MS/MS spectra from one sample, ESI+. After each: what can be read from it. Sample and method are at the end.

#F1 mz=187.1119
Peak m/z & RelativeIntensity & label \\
81.070 & 15 & C6H9+ \\
95.086 & 14 & C7H11+ (C6H4O lost) \\
97.065 & 18 & C6H9O+ (C7H6 lost) \\
99.081 & 9 & C6H11O+ (C7H4 lost) \\
100.112 & 28 &  \\
107.049 & 12 & C7H7O+ (C6H8 lost) \\
109.065 & 6 & C7H9O+ (C6H6 lost) \\
123.081 & 23 & C8H11O+ (C5H4 lost) \\
127.076 & 13 &  \\
133.065 & 13 & C9H9O+ (C4H6 lost) \\
141.091 & 20 &  \\
143.118 & 7 &  \\
145.065 & 62 & C10H9O+ (C3H6 lost) \\
145.102 & 6 & C11H13+ (C2H2O lost) \\
159.081 & 15 & C11H11O+ (C2H4 lost) \\
169.086 & 7 &  \\
169.134 & 16 &  \\
187.112 & 100 & precursor \\
Best ion formula, uncertain: C13H15O+. Estimated probability 0.81. RT 3.0 min.

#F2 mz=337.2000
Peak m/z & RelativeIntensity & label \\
69.034 & 9 & C4H5O+ \\
106.892 & 5 &  \\
107.086 & 13 & C8H11+ \\
109.065 & 8 & C7H9O+ \\
109.102 & 7 & C8H13+ \\
111.081 & 6 & C7H11O+ \\
123.081 & 9 & C8H11O+ \\
125.096 & 8 & C8H13O+ \\
135.081 & 16 & C9H11O+ \\
139.074 & 6 &  \\
153.091 & 16 & C9H13O2+ \\
163.075 & 5 & C10H11O2+ \\
181.049 & 7 & C9H9O4+ \\
224.061 & 6 &  \\
256.874 & 6 &  \\
301.181 & 11 & C19H25O3+ (2 H2O lost) \\
319.228 & 7 &  \\
337.200 & 100 & precursor \\
C19H29O5+; most likely C19H28O5 as [M+H]+. No structure assigned. A better scan would help confirm this. Estimated probability 0.73. RT 3.1 min.

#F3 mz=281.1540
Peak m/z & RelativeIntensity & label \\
99.044 & 25 & C5H7O2+ \\
107.049 & 100 & C7H7O+ \\
109.065 & 15 & C7H9O+ \\
123.044 & 71 & C7H7O2+ \\
125.023 & 17 &  \\
125.060 & 19 & C7H9O2+ \\
133.065 & 50 & C9H9O+ \\
141.055 & 15 &  \\
147.080 & 26 & C10H11O+ \\
151.076 & 17 & C9H11O2+ \\
161.060 & 45 & C10H9O2+ \\
165.054 & 24 &  \\
179.070 & 18 &  \\
187.112 & 23 & C13H15O+ (C6H6O lost) \\
189.055 & 18 &  \\
207.065 & 35 &  \\
235.061 & 25 &  \\
245.154 & 16 &  \\
Best ion formula, uncertain: C19H21O2+. Estimated probability 0.56. RT 3.0 min.

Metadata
Species: Homo sapiens
Mass spectrometer: Q Exactive
Sample: material: skin swab
Data set: Pharm vs Control Skin study
Accession: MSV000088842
